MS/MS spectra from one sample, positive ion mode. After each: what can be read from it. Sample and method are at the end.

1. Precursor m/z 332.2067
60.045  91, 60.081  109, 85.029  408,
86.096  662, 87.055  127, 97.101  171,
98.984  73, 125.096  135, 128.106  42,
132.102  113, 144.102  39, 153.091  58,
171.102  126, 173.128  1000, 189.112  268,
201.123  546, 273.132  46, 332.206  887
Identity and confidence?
Best ion formula, uncertain: C16H30NO6+. Estimated probability 0.59. The spectrum may be mixed. It comes off at 394 s. Collision energy 30.
Fragment ions: 332.206 C16H30NO6+ precursor; 273.132 C13H21O6+ (loss of C3H9N); 189.112 C9H17O4+; 171.102 C9H15O3+; 153.091 C9H13O2+; 132.102 C6H14NO2+; 128.106 C7H14NO+; 125.096 C8H13O+; 97.101 C7H13+; 86.096 C5H12N+; 85.029 C4H5O2+; 60.081 C3H10N+; 60.045 C2H6NO+

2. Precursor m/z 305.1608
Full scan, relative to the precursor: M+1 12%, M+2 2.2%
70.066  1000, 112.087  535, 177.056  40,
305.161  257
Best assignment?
Best ion formula, uncertain: C15H21N4O3+. Estimated probability 0.54. It comes off at 397 s. Collision energy 30.
Fragment ions: 305.161 C15H21N4O3+ precursor; 112.087 C5H10N3+; 70.066 C4H8N+
Candidates for C15H20N4O3 [M+H]+, with the chance of each: 0.13 COc1cc(C=CC(=O)NC2CCCN2C(=N)N)ccc1O (in silico); 0.87 other

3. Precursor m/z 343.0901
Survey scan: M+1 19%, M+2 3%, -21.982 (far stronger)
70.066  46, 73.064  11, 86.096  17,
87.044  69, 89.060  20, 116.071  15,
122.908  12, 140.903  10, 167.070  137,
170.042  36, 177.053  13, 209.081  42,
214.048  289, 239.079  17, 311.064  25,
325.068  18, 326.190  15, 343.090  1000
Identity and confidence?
Best ion formula, uncertain: C15H16N2NaO6+. Estimated probability 0.65. It comes off at 397 s. Collision energy 30.
Fragment ions: 343.090 C15H16N2NaO6+ precursor; 311.064 C14H12N2NaO5+ (loss of CH4O); 239.079 C12H12N2NaO2+; 214.048 C10H9NNaO3+; 209.081 C11H13O4+; 177.053 C8H10NaO3+; 170.042 C5H9NNaO4+; 167.070 C9H11O3+; 116.071 C5H10NO2+; 89.060 C4H9O2+; 87.044 C4H7O2+; 86.096 C5H12N+; 70.066 C4H8N+

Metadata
Acquired on: Thermo Scientific Q Exactive Plus
Repository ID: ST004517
